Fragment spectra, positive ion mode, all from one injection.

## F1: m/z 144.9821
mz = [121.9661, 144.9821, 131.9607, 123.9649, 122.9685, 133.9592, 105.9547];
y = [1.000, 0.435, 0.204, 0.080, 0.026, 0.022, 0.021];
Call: Likely inorganic or metal-containing ion. (p = 0.80). RT = 9.8 min

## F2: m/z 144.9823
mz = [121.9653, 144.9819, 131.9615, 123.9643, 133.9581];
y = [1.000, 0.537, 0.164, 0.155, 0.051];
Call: Likely inorganic or metal-containing ion. (p = 0.80). RT = 9.8 min

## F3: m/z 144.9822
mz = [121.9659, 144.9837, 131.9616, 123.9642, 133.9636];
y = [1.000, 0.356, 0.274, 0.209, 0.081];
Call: Likely inorganic or metal-containing ion. (p = 0.80). RT = 9.8 min

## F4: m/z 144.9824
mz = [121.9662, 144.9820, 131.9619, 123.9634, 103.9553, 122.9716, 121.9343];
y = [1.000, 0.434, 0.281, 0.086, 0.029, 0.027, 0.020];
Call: Likely inorganic or metal-containing ion. (p = 0.80). RT = 9.8 min

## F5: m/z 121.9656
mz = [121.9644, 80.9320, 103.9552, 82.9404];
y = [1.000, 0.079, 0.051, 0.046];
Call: Likely inorganic or metal-containing ion. (p = 0.80). RT = 9.8 min

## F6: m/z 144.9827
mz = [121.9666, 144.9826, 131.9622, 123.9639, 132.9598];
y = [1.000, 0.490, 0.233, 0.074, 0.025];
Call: Tentative composition C5H2N2NaS+. A better scan would help confirm this. Some main peaks are unassigned, so the spectrum may be mixed. RT = 9.8 min

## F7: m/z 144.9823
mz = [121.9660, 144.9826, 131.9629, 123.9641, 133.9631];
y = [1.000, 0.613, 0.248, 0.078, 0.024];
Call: Likely inorganic or metal-containing ion. (p = 0.80). RT = 9.8 min

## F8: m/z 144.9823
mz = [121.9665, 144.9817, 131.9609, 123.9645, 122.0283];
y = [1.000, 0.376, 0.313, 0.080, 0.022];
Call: Likely inorganic or metal-containing ion. (p = 0.80). RT = 9.8 min

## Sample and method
Organism: Citrus sinensis
Instrument: maXis 4G
Extract: ethanol
Strain: Valencia orange
Material: leaf
Dataset: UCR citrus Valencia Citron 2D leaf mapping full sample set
